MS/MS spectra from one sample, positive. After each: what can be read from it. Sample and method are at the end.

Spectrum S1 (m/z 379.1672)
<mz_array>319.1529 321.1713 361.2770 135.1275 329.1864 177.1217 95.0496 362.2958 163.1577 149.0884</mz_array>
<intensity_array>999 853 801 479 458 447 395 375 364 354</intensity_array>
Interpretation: Low-mass fragments fit 95.0496 C6H7O+. RT = 4.5 min

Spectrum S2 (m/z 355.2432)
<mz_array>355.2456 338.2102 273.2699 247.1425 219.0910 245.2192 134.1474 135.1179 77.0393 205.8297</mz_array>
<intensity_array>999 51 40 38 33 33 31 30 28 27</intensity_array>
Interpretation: Ion formula probably C18H36NaO5+. This ion alone may not settle the call. RT = 4.7 min

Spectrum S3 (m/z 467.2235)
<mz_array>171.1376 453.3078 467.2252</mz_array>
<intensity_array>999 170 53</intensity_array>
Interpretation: Ion formula probably C22H36NaO9+. A better scan would help confirm this. Confidence 0.65. RT = 4.9 min.
Assigned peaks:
- 467.2252 C22H36NaO9+ (precursor)
- 171.1376 C10H19O2+

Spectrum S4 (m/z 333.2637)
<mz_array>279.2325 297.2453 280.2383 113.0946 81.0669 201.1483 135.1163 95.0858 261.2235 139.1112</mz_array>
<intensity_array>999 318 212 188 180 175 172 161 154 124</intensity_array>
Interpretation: Ion C18H37O5+, likely [M+H]+ of C18H36O5; structure open. A better scan would help confirm this. Confidence 0.76. RT = 4.8 min.
Assigned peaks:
- 279.2325 C18H31O2+ loss of 3 H2O
- 201.1483 C11H21O3+ loss of C7H16O2
- 139.1112 C9H15O+ loss of C9H22O4
- 135.1163 C10H15+ loss of C8H22O5
- 95.0858 C7H11+
Candidates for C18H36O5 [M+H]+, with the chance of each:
- Isophloionolic acid, O=C(O)CCCCCCCC(O)C(O)CCCCCCCCO (0.13)
- 9,10,13-trihydroxystearic acid, CCCCCC(O)CCC(O)C(O)CCCCCCCC(=O)O (0.05)
- 9,10,12-trihydroxyoctadecanoic acid, CCCCCCC(O)CC(O)C(O)CCCCCCCC(=O)O (0.04)
- not listed (0.78)

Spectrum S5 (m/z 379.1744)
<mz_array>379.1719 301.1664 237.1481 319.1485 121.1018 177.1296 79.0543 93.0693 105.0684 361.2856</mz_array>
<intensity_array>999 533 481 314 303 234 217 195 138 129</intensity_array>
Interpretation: Ion formula probably C20H27O7+. RT = 4.6 min

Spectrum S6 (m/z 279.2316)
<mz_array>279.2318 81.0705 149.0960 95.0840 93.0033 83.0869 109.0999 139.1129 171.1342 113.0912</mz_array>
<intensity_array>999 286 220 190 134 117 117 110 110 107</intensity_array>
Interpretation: The ion is C18H31O2+. RT = 4.8 min

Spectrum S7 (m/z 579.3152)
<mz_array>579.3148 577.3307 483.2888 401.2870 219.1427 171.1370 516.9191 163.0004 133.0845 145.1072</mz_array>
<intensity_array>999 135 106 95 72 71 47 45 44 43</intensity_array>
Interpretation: Low-mass fragments fit 145.1072 C5H13N4O+. RT = 5.0 min

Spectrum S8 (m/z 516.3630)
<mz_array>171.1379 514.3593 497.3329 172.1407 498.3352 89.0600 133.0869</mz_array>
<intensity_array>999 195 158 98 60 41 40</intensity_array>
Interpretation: Tentative formulas, best first: C26H50N3O7+ (54% of fragment height). RT = 5.0 min

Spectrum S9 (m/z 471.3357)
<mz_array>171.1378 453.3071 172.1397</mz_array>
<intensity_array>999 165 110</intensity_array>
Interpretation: Tentative formulas, best first: C24H47N4O3S+ (63% of fragment height). RT = 4.9 min

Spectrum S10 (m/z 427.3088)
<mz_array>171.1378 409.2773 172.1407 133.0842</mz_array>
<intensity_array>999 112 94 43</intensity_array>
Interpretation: Tentative formulas, best first: C22H43N4O2S+ (74% of fragment height). RT = 4.9 min

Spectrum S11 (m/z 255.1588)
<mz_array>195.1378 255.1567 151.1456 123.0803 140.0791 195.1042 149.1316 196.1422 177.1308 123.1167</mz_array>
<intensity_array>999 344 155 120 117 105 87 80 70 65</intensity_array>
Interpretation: Ion formula probably C14H23O4+. Confidence 0.64. RT = 4.5 min.
Assigned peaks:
- 255.1567 C14H23O4+ (precursor)
- 195.1378 C12H19O2+ loss of C2H4O2
- 149.1316 C11H17+ loss of C3H6O4
- 123.1167 C9H15+ loss of C5H8O4
- 123.0803 C8H11O+ loss of C6H12O3

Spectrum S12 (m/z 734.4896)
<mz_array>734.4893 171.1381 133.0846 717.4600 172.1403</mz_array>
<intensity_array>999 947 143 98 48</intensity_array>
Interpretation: [M+NH4]+ of C34H68O15, probably CCCCCCCC(=O)OCCOCCOCCOCCOCCOCCOCCOCCOCCOCCOCCOCCOCCO. Class: Fatty Acyls. Confidence 0.74. RT = 5.0 min.
Assigned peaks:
- 734.4893 C34H72NO15+ (precursor)
- 717.4600 C34H69O15+ loss of NH3
- 171.1381 C10H19O2+ (*CCOC(=O)CCCCCCC)
- 133.0846 C6H13O3+ (*CCOCCOCCO)
Candidates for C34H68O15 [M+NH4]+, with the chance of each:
- CCCCCCCC(=O)OCCOCCOCCOCCOCCOCCOCCOCCOCCOCCOCCOCCOCCO (0.74)
- CCCCC(CC)C(=O)OCCOCCOCCOCCOCCOCCOCCOCCOCCOCCOCCOCCOCCO (0.04)
- not listed (0.22)

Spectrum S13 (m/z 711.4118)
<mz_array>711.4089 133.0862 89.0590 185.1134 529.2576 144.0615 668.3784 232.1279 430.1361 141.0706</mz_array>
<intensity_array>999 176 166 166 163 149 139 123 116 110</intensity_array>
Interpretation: [M+H]+ of C42H54N4O6, probably Muvalaplin, O=C(O)C(Cc1cccc(CN(Cc2cccc(CC(C(=O)O)C3CCNC3)c2)Cc2cccc(CC(C(=O)O)C3CCNC3)c2)c1)C1CCNC1. Confidence 0.71. RT = 4.4 min.
Assigned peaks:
- 711.4089 C42H55N4O6+ (precursor)
- 668.3784 C41H52N2O6+•
- 529.2576 C33H37O6+ loss of C9H18N4
- 430.1361 C24H20N3O5+
- 232.1279 C9H18N3O4+
Candidates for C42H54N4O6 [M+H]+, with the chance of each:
- Muvalaplin, O=C(O)C(Cc1cccc(CN(Cc2cccc(CC(C(=O)O)C3CCNC3)c2)Cc2cccc(CC(C(=O)O)C3CCNC3)c2)c1)C1CCNC1 (0.71)
- not listed (0.29)

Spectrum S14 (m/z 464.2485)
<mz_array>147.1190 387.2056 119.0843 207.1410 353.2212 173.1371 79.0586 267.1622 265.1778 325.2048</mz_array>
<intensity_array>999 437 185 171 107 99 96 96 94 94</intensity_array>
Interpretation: Ion formula probably C21H38NO10+. A better scan would help confirm this. Some main peaks are unassigned, so the spectrum may be mixed. RT = 4.9 min

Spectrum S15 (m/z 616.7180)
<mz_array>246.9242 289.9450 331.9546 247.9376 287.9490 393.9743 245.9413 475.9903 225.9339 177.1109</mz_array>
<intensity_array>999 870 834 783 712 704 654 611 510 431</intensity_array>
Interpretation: Likely inorganic or metal-containing ion. A better scan would help confirm this. Confidence 0.78. RT = 4.6 min

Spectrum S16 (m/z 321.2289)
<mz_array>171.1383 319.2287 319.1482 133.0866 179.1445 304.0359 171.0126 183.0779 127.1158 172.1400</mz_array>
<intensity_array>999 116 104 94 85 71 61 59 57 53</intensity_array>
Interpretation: [M+H]+ of C16H32O6, probably 2-[2-[2-(2-hydroxyethoxy)ethoxy]ethoxy]ethyl octanoate, CCCCCCCC(=O)OCCOCCOCCOCCO. Class: Fatty Acyls. A better scan would help confirm this. Confidence 0.74. RT = 4.9 min.
Assigned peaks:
- 171.1383 C10H19O2+ (*CCOC(=O)CCCCCCC)
- 133.0866 C6H13O3+ (*CCOCCOCCO)
Candidates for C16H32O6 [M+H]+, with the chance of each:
- 2-[2-[2-(2-hydroxyethoxy)ethoxy]ethoxy]ethyl octanoate, CCCCCCCC(=O)OCCOCCOCCOCCO (0.74)
- not listed (0.26)

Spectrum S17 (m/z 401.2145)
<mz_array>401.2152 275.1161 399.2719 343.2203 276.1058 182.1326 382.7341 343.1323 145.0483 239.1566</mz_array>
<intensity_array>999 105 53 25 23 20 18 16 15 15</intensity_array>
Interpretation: The ion is C18H34NaO8+. A better scan would help confirm this. RT = 4.9 min

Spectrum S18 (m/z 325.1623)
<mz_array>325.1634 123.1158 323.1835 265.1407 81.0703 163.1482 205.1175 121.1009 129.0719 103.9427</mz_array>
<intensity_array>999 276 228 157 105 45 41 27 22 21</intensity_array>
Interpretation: Ion formula probably C15H26NaO6+. A better scan would help confirm this. Confidence 0.80. RT = 5.0 min.
Assigned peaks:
- 325.1634 C15H26NaO6+ (precursor)
- 265.1407 C13H22NaO4+ loss of C2H4O2
- 163.1482 C12H19+ loss of C3H7NaO6
- 123.1158 C9H15+
- 121.1009 C9H13+
- 81.0703 C6H9+

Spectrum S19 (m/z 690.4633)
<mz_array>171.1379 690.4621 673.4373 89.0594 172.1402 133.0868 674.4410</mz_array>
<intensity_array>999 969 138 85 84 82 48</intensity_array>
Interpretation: [M+NH4]+ of C32H64O14, probably CCCCCCCC(=O)OCCOCCOCCOCCOCCOCCOCCOCCOCCOCCOCCOCCO. Class: Fatty Acyls. Confidence 0.78. RT = 5.0 min.
Assigned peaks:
- 690.4621 C32H68NO14+ (precursor)
- 673.4373 C32H65O14+ loss of NH3
- 171.1379 C10H19O2+ (*CCOC(=O)CCCCCCC)
- 89.0594 C4H9O2+ (*CCOCCO)
Candidates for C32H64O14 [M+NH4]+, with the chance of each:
- CCCCCCCC(=O)OCCOCCOCCOCCOCCOCCOCCOCCOCCOCCOCCOCCO (0.78)
- not listed (0.22)

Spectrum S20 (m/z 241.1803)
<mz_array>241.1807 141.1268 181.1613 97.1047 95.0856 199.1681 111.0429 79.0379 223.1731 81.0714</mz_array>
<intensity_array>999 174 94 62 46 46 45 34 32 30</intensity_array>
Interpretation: The ion is C14H25O3+. A better scan would help confirm this. RT = 4.9 min

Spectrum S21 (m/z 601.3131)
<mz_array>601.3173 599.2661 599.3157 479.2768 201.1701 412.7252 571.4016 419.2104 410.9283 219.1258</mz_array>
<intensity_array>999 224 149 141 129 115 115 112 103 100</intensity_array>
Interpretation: Not annotated. RT = 4.7 min

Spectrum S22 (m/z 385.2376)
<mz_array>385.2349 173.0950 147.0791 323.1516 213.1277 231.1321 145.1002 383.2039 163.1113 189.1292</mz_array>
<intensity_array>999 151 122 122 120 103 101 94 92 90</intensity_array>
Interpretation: The ion is C24H33O4+. RT = 4.7 min

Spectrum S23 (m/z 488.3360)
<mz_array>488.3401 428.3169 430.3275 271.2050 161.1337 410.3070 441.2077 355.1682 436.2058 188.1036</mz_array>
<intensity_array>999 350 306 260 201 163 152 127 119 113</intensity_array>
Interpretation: Not annotated. RT = 4.4 min

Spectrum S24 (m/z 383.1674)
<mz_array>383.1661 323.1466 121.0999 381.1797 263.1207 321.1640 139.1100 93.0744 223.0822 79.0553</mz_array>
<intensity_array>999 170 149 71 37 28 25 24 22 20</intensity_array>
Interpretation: Ion formula probably C17H28NaO8+. A better scan would help confirm this. Confidence 0.80. RT = 4.6 min.
Assigned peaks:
- 383.1661 C17H28NaO8+ (precursor)
- 323.1466 C15H24NaO6+ loss of C2H4O2
- 139.1100 C7H16NaO+
- 121.0999 C9H13+

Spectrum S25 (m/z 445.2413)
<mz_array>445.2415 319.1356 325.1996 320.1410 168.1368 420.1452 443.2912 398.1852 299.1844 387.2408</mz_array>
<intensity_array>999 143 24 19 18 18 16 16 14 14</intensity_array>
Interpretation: Ion formula probably C20H38NaO9+. A better scan would help confirm this. Confidence 0.79. RT = 4.9 min.
Assigned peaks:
- 445.2415 C20H38NaO9+ (precursor)
- 319.1356 C12H24NaO8+ loss of C8H14O
- 299.1844 C16H27O5+ loss of C4H11NaO4
Candidates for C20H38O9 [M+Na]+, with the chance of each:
- CCCCC(CC)C(=O)OCCOCCOCCOCCOCCOCC(=O)O (0.07)
- CCCCCCCC(=O)OCCOCCOCCOCCOCCOCC(=O)O (0.07)
- not listed (0.86)

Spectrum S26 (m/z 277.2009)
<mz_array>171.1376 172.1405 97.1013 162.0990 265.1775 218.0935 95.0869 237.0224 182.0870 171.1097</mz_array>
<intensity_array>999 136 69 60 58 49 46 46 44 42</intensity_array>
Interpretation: Ion formula probably C14H29O5+. A better scan would help confirm this. Confidence 0.79. RT = 4.8 min.
Assigned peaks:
- 171.1376 C10H19O2+ loss of C4H10O3
- 97.1013 C7H13+ loss of C7H16O5

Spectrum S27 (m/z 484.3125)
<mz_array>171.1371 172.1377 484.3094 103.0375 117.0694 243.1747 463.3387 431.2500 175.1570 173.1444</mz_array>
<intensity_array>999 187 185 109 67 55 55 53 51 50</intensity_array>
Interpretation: [M+NH4]+ of C22H42O10; best candidate, uncertain: CCCCCCCC(=O)OCCOCCOCCOCCOCCOCCOCC(=O)O. A better scan would help confirm this. Confidence 0.60. RT = 5.0 min.
Assigned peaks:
- 484.3094 C22H46NO10+ (precursor)
- 243.1747 C17H23O+
- 171.1371 C10H19O2+
- 117.0694 C9H9+
Candidates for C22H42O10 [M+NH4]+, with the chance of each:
- CCCCCCCC(=O)OCCOCCOCCOCCOCCOCCOCC(=O)O (0.60)
- not listed (0.40)

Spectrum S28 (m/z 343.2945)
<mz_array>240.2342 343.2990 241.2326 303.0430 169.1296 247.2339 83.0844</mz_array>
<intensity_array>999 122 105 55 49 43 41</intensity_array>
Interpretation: The ion is C19H39N2O3+. A better scan would help confirm this. RT = 4.7 min

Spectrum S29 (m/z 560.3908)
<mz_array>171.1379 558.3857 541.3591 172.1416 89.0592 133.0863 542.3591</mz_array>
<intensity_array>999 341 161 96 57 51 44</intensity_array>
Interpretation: Low-mass fragments fit 133.0863 C6H13O3+, 89.0592 C4H9O2+. RT = 5.0 min

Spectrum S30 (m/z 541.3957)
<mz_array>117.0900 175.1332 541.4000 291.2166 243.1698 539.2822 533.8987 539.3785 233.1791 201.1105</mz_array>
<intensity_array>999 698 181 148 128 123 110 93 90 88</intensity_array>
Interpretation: [M+H]+ of C27H56O10, probably PPG (9), CC(O)COC(C)COC(C)COC(C)COC(C)COC(C)COC(C)COC(C)COC(C)CO. Class: Organooxygen compounds. Confidence 0.85. RT = 4.7 min.
Assigned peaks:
- 541.4000 C27H57O10+ (precursor)
- 291.2166 C15H31O5+
- 201.1105 C10H17O4+
- 175.1332 C9H19O3+
- 117.0900 C6H13O2+
Candidates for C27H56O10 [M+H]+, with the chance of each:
- PPG (9), CC(O)COC(C)COC(C)COC(C)COC(C)COC(C)COC(C)COC(C)COC(C)CO (0.85)
- not listed (0.15)

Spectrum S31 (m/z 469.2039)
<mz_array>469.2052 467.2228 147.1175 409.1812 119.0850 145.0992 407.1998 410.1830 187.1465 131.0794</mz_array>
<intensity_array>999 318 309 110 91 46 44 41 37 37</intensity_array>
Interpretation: Ion formula probably C21H34NaO10+. A better scan would help confirm this. Confidence 0.80. RT = 4.9 min.
Assigned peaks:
- 469.2052 C21H34NaO10+ (precursor)
- 409.1812 C19H30NaO8+ loss of C2H4O2
- 147.1175 C11H15+
- 119.0850 C9H11+

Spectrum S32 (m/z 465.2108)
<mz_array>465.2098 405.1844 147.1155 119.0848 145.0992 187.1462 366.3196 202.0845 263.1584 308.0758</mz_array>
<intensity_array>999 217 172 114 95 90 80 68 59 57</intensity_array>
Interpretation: Ion formula probably C22H34NaO9+. A better scan would help confirm this. RT = 4.8 min

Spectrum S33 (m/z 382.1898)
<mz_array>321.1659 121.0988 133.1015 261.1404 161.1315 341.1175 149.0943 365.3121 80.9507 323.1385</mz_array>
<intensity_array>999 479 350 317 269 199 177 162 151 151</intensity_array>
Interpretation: Ion formula probably C22H25FN3O2+. A better scan would help confirm this. RT = 4.6 min

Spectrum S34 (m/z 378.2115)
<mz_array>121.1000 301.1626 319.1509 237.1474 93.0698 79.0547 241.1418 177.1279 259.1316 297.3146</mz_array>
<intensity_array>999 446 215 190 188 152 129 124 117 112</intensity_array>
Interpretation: Ion C17H32NO8+, likely [M+NH4]+ of C17H28O8; structure open. Class: Carboxylic acids and derivatives. A better scan would help confirm this. Confidence 0.90. RT = 4.6 min.
Assigned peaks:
- 301.1626 C15H25O6+ loss of C2H7NO2
- 259.1316 C16H19O3+ loss of CH13NO5
- 241.1418 C13H21O4+ loss of C4H11NO4
- 237.1474 C14H21O3+ loss of C3H11NO5
- 177.1279 C12H17O+
- 121.1000 C9H13+
- 93.0698 C7H9+
- 79.0547 C6H7+
Candidates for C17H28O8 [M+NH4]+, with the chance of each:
- [5-acetyloxy-3,3-bis(2-acetyloxyethyl)pentyl] acetate, CC(=O)OCCC(CCOC(C)=O)(CCOC(C)=O)CCOC(C)=O (0.13)
- 4,6,8-triacetyloxynonan-2-yl acetate, CC(=O)OC(C)CC(CC(CC(C)OC(C)=O)OC(C)=O)OC(C)=O (0.10)
- [(2R,3R,4R,5S)-3,4,5-triacetyloxynonan-2-yl] acetate, CCCCC(OC(C)=O)C(OC(C)=O)C(OC(C)=O)C(C)OC(C)=O (0.05)
- not listed (0.72)

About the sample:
Organism or sample type: Homo sapiens
Mass spectrometer: maXis
Study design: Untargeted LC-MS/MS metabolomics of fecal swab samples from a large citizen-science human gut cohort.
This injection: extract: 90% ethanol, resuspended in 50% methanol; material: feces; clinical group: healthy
Project: AmericanGut3K dataset
